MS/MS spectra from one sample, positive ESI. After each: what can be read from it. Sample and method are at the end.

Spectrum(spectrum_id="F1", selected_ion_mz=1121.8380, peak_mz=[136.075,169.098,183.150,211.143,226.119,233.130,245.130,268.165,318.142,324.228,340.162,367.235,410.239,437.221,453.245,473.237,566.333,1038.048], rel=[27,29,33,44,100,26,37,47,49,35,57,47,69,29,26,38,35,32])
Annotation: Small ions: 169.098 C8H13N2O2+. Formula: undetermined. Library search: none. RT 4.7 min.

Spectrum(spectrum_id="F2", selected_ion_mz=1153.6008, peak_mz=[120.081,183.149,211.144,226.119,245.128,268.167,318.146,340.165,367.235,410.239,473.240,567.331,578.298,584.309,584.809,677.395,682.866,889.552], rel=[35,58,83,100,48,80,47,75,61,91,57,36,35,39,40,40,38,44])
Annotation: Small ions: 120.081 C8H10N+. Often a marker: 120.081 (phenylalanine immonium); isomers are possible. Formula: undetermined. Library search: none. RT 4.8 min.

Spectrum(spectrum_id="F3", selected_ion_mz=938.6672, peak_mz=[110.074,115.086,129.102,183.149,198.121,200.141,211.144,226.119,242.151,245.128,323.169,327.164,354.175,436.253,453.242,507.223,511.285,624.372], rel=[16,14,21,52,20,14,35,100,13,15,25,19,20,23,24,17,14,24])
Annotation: Small ions: 129.102 C6H13N2O+. Formula: undetermined. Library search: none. RT 5.0 min.

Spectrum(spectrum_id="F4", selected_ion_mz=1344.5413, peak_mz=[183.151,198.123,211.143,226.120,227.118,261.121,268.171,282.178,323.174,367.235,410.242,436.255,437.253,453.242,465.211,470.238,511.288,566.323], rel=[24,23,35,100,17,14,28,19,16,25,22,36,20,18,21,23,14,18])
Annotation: Formula: undetermined. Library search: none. RT 5.0 min.

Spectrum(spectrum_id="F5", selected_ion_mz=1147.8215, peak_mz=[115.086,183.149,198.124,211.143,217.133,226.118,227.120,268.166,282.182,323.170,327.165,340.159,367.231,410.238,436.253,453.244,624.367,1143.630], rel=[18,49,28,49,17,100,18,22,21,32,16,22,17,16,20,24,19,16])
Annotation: Formula: undetermined. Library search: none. RT 5.0 min.

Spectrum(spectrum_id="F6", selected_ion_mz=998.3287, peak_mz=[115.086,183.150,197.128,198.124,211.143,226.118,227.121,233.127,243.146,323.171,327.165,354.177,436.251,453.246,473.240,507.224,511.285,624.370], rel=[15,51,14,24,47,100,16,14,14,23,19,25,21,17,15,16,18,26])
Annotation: Formula: undetermined. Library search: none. RT 5.1 min.

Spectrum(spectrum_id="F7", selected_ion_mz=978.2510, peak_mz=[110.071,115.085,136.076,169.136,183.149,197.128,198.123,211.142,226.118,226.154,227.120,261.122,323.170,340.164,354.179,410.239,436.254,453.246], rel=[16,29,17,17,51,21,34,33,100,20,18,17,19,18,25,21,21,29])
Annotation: Small ions: 136.076 C8H10NO+, 110.071 C5H8N3+. Often a marker: 136.076 (tyrosine immonium), 110.071 (histidine immonium); isomers are possible. Formula: undetermined. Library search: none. RT 5.1 min.

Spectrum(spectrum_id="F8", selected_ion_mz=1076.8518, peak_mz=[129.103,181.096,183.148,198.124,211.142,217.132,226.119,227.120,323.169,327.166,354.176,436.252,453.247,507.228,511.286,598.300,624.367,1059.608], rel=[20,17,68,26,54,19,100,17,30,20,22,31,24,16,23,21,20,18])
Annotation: Small ions: 129.103 C6H13N2O+. Formula: undetermined. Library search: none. RT 5.1 min.

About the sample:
Organism or sample type: Homo sapiens
Mass spectrometer: maXis
Run details: material: breast milk; clinical group: healthy; extract: methanol-water (4:1); method: positive ESI, C18 RP-UPLC, maXis Impact, 10 uL injection
Keywords: breast milk, GNPS, SEED CMI
